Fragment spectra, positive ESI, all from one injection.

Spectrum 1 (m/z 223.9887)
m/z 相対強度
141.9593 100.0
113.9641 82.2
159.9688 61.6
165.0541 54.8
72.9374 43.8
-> Reads as inorganic or metal-containing ion. Confidence 0.65. RT 280 s.

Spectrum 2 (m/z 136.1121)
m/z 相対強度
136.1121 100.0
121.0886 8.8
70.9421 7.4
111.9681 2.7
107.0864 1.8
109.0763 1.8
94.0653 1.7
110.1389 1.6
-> Ion formula C9H14N+; adduct and structure open. RT 285 s.

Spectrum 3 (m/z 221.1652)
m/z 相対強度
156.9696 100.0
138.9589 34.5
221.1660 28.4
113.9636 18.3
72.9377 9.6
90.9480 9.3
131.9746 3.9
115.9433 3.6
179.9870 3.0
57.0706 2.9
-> Reads as inorganic or metal-containing ion. Confidence 0.80. RT 366 s.

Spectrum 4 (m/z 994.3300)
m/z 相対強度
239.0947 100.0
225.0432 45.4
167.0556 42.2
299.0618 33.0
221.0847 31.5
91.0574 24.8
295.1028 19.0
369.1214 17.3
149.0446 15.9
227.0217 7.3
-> Reads as siloxane background ion. Confidence 0.95. RT 585 s.

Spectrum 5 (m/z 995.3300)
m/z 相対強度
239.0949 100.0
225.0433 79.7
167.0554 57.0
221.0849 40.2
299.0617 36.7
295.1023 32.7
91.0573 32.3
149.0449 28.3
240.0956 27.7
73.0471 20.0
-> Reads as siloxane background ion. Confidence 0.95. RT 595 s.

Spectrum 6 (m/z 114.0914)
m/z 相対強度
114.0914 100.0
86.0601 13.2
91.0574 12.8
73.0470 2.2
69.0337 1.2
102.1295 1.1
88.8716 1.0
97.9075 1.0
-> Losses from the precursor: C2H4 to 86.0601. Formula: undetermined. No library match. RT 610 s.

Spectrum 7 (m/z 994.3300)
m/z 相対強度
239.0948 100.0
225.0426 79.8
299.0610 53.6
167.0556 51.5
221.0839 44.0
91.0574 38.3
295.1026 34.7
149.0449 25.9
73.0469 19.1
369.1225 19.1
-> Reads as siloxane background ion. Confidence 0.95. RT 626 s.

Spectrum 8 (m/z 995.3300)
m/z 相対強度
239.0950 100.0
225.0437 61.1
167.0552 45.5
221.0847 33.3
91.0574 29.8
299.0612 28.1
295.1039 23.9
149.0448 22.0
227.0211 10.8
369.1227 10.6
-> Reads as siloxane background ion. Confidence 0.95. RT 647 s.

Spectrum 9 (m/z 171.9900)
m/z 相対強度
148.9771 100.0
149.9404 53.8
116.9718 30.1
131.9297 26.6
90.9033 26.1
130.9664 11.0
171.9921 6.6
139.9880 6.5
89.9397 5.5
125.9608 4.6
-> Reads as inorganic or metal-containing ion. Confidence 0.80. RT 710 s.

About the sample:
Acquired on: Q Exactive
Method: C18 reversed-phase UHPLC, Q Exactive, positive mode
Run type: blank
Project: SEED - Rat Cecum
Keywords: SEED, CMI, rat, cecum
MassIVE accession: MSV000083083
